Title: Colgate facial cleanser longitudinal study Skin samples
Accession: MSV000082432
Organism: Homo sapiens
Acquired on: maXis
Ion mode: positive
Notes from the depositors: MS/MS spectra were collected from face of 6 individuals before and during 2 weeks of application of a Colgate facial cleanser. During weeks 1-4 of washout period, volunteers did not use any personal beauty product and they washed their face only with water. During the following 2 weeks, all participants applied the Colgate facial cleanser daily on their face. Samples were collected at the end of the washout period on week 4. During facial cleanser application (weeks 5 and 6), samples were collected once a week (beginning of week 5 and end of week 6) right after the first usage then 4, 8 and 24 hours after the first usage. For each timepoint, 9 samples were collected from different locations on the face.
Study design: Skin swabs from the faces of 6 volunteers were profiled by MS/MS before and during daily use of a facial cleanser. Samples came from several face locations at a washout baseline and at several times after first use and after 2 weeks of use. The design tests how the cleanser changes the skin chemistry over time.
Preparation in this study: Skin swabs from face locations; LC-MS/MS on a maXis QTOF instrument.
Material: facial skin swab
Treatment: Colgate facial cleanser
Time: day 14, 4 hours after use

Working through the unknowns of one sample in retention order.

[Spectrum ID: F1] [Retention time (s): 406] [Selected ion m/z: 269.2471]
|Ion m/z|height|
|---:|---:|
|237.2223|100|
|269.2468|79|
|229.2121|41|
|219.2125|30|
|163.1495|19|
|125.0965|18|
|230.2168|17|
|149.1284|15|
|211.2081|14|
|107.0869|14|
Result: Likely formula C17H32O2 ([M+H]+, ion C17H33O2+).

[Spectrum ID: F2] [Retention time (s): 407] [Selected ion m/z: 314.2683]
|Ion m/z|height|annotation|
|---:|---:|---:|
|314.2679|100|precursor|
|76.0392|83|C2H6NO2+|
|239.2319|50||
|240.2360|19||
|312.3589|12||
|312.2566|8||
|95.0840|5||
|297.2593|5||
|123.1126|5||
|296.2595|5|C18H34NO2+ loss of H2O|
Result: Likely formula C18H35NO3 ([M+H]+, ion C18H36NO3+). A better scan would help confirm this. (p = 0.81).
Structure candidates for C18H35NO3 [M+H]+, most likely first: 0.27 N-palmitoylglycine, CCCCCCCCCCCCCCCC(=O)NCC(=O)O; 0.73 something else

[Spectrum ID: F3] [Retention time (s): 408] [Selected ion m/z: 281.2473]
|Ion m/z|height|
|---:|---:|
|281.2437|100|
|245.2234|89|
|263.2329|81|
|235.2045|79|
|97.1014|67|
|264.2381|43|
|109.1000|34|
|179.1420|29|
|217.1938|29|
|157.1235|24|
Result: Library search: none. Formula: undetermined. Precursor loses C2H6O to 235.2045. Low-mass fragments fit 97.1014 C7H13+.

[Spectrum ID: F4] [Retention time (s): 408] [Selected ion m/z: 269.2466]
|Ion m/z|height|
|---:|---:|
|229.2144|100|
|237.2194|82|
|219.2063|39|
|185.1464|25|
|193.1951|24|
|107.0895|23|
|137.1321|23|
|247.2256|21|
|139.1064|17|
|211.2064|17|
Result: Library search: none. Formula: undetermined. Precursor loses CH4O to 237.2194. Low-mass fragments fit 137.1321 C10H17+.

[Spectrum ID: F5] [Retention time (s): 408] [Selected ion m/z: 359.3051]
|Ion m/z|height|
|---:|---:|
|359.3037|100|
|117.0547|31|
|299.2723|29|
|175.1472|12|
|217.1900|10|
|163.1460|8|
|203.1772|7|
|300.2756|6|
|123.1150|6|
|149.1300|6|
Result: Ion formula probably C23H39N2O+. A better scan would help confirm this.

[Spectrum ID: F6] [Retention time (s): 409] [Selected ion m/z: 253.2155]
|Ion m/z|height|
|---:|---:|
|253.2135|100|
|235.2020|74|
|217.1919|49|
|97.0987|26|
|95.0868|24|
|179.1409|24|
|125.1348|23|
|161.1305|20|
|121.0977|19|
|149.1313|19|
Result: Composition C16H29O2+; not identified further. A better scan would help confirm this.

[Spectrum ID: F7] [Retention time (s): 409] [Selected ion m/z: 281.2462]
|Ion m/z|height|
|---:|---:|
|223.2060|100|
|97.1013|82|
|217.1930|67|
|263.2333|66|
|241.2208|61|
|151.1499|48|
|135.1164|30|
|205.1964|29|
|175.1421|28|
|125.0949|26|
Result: Composition C18H33O2+; not identified further.

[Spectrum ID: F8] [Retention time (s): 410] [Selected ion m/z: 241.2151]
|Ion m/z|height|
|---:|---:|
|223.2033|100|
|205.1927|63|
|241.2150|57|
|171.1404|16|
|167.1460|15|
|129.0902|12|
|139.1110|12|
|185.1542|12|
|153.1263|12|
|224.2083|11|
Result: Composition C15H29O2+; not identified further. A better scan would help confirm this.

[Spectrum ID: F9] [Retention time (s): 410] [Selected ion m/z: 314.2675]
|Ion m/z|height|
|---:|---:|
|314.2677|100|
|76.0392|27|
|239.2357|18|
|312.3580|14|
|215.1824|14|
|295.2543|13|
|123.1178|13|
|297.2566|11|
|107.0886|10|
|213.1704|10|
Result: Likely formula C18H35NO3 ([M+H]+, ion C18H36NO3+).

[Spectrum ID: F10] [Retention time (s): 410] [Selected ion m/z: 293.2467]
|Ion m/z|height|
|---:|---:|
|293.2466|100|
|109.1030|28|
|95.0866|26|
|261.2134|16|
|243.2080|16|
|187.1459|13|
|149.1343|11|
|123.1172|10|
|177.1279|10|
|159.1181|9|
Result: Composition C19H33O2+; not identified further.

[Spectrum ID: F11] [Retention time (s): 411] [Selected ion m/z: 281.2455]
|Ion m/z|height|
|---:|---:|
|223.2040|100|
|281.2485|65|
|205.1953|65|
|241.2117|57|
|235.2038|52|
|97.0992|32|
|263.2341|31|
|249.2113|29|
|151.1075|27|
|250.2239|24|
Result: Ion formula probably C18H33O2+.

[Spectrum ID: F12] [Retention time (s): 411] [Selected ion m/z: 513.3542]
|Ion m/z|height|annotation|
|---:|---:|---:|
|513.3536|100|precursor|
|397.2720|7|C24H38NaO3+|
|289.1752|6|C16H26NaO3+|
|511.3349|5||
|455.3156|2||
|399.2859|1||
|249.1467|1||
|221.1103|1||
|435.3186|1||
|395.3093|1|C22H44NaO4+|
Result: Ion formula probably C30H50NaO5+. (p = 0.60)

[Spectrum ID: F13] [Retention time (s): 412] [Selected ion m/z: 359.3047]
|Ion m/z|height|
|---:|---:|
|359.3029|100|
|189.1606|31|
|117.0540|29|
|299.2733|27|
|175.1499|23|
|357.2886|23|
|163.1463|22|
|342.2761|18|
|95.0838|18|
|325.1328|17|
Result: Ion formula probably C23H39N2O+. A better scan would help confirm this.

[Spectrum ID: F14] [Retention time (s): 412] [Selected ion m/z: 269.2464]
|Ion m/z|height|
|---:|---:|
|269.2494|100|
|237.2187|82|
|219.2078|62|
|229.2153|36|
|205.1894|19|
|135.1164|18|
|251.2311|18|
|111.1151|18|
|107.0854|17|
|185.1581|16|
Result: Composition C17H33O2+; not identified further. A better scan would help confirm this. Some main peaks are unassigned, so the spectrum may be mixed.

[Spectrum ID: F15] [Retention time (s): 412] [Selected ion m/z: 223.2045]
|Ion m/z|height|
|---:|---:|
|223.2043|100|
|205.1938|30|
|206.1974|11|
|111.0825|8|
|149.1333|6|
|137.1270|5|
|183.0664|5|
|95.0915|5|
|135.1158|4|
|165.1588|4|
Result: Likely formula C15H26O ([M+H]+, ion C15H27O+).

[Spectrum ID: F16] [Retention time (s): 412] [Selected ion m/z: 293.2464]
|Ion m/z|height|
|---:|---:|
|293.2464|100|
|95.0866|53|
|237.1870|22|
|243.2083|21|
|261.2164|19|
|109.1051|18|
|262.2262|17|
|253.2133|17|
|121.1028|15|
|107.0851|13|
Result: Likely formula C19H32O2 ([M+H]+, ion C19H33O2+).

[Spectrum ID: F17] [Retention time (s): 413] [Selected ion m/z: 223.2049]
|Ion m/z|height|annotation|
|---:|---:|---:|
|223.2045|100|precursor|
|205.1941|32|C15H25+ loss of H2O|
|206.1925|6||
|93.0667|5||
|123.1186|4||
|135.1130|4||
|81.0673|3||
|109.1012|3|C8H13+|
|137.1294|2||
|83.0848|2|C6H11+|
Result: Likely formula C15H26O ([M+H]+, ion C15H27O+). (p = 0.79)

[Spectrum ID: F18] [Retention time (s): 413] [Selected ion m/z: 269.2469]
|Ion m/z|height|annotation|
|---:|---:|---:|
|269.2469|100|precursor|
|237.2220|81|C16H29O+ loss of CH4O|
|219.2100|42|C16H27+ loss of CH6O2|
|229.2165|37|C14H29O2+ loss of C3H4|
|238.2238|34||
|97.0998|25|C7H13+|
|163.1431|22||
|211.2056|22|C14H27O+ loss of C3H6O|
|109.1025|17||
|95.0867|15|C7H11+|
Result: Composition C17H33O2+; not identified further. Likely class: Fatty Acyls. (p = 1.00)

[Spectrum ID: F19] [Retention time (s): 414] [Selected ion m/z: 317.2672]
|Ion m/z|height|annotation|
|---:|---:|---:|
|225.2198|100|C15H29O+ loss of C3H8O3|
|299.2559|97|C18H35O3+ loss of H2O|
|300.2567|26||
|315.2867|15||
|281.2425|14||
|317.2670|14|precursor|
|95.0859|13|C7H11+|
|226.2252|11||
|111.1131|11||
|137.1366|9||
Result: A weak lead: MG 15:0, C18H36O4, [M+H]+. A better scan would help confirm this. (p = 0.54)

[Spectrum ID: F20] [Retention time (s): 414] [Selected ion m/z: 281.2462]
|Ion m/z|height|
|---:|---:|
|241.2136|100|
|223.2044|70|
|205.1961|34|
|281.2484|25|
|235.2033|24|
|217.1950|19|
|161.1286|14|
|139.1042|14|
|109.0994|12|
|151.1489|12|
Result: Composition C18H33O2+; not identified further.

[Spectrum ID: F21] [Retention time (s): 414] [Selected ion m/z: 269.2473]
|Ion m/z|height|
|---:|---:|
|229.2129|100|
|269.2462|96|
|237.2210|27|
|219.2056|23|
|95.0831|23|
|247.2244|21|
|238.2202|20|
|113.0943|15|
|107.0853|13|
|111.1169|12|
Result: Composition C17H33O2+; not identified further. A better scan would help confirm this. Some main peaks are unassigned, so the spectrum may be mixed.

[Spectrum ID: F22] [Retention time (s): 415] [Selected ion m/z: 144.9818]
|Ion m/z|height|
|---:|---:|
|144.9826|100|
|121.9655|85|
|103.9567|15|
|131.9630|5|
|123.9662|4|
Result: Likely inorganic or metal-containing ion. (p = 0.80)

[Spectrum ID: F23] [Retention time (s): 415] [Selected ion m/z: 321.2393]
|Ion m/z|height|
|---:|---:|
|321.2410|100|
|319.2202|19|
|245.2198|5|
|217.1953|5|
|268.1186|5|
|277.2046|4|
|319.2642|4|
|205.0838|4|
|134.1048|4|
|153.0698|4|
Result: Ion formula probably C20H33O3+. A better scan would help confirm this.

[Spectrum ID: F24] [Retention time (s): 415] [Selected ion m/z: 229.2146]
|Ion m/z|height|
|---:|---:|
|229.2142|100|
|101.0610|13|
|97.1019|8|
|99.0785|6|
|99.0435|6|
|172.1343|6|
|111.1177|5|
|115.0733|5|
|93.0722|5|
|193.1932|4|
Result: Composition C14H29O2+; not identified further. A better scan would help confirm this.

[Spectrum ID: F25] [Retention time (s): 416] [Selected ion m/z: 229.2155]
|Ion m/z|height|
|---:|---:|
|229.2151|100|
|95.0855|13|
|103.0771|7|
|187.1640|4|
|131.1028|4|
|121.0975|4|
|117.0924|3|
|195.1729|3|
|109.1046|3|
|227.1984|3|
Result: Likely formula C14H28O2 ([M+H]+, ion C14H29O2+).

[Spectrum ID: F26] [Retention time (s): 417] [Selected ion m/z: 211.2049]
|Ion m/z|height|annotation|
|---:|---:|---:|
|111.1173|100|C8H15+|
|211.2068|78|precursor|
|97.1035|68||
|95.0860|42|C7H11+|
|121.1003|32||
|137.1330|31|C10H17+ loss of C4H10O|
|125.1336|20|C9H17+ loss of C5H10O|
|99.0799|20|C6H11O+|
|109.1031|17||
|151.1488|12|C11H19+ loss of C3H8O|
Result: Likely formula C14H26O ([M+H]+, ion C14H27O+). (p = 0.78).
Structure candidates for C14H26O [M+H]+, most likely first: 0.19 Sandalore, CC1=CCC(CCC(C)C(C)O)C1(C)C; 0.11 3-methyl-4-(2,2,6-trimethylcyclohexyl)butan-2-one, CC(=O)C(C)CC1C(C)CCCC1(C)C; 0.06 3-methyl-6-(1-methyl-ethyl)-3,9-decadien-1-ol, C=CCCC(CC=C(C)CCO)C(C)C; 0.64 something else

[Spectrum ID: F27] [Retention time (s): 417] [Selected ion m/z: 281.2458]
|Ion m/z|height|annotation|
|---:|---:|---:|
|235.2045|100|C16H27O+ loss of C2H6O|
|217.1943|92|C16H25+ loss of C2H8O2|
|281.2498|49|precursor|
|95.0861|38|C7H11+|
|123.1162|30|C9H15+|
|236.2121|30||
|193.1915|20||
|244.2106|16||
|179.1409|15||
|151.1465|15||
Result: Ion formula probably C18H33O2+. (p = 0.88)

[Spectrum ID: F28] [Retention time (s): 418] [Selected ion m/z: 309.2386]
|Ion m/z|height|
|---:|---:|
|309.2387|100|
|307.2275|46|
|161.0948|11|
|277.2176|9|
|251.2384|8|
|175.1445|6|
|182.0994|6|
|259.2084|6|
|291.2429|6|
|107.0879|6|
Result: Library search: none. Formula: undetermined.

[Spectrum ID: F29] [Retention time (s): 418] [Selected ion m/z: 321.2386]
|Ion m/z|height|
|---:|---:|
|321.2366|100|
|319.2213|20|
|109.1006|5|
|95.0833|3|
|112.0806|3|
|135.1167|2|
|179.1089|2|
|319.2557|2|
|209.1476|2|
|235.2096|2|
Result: Composition C18H34NaO3+; not identified further. This ion alone may not settle the call.

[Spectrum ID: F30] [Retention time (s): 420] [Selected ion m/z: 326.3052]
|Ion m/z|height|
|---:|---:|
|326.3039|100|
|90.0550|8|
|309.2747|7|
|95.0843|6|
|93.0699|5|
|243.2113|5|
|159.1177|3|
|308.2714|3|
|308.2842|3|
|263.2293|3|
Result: Composition C20H40NO2+; not identified further.

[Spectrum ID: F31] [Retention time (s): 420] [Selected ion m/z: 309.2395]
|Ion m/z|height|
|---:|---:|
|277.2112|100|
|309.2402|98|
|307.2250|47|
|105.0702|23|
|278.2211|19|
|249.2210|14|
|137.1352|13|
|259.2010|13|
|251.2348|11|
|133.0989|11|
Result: Ion formula probably C19H33O3+. A better scan would help confirm this.

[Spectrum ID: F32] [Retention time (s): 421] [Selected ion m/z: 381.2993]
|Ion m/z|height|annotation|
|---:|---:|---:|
|289.2522|100|C20H33O+ loss of C3H8O3|
|381.2974|40|precursor|
|271.2404|39|C20H31+|
|290.2529|21||
|191.1778|12|C14H23+|
|163.1475|11|C12H19+|
|95.0838|10||
|272.2442|9||
|215.1770|9||
|177.1646|9|C13H21+|
Result: A weak lead: MG 20:3, C23H40O4, [M+H]+. (p = 0.65)

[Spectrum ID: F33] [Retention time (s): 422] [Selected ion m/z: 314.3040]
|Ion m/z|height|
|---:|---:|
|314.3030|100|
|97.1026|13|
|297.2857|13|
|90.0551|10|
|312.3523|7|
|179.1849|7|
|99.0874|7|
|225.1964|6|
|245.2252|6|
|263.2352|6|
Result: Ion formula probably C19H40NO2+.

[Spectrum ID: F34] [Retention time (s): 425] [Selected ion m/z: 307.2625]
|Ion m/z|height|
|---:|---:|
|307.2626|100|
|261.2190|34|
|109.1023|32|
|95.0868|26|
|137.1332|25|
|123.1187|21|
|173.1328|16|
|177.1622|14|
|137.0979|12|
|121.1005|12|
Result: Composition C20H35O2+; not identified further. A better scan would help confirm this.
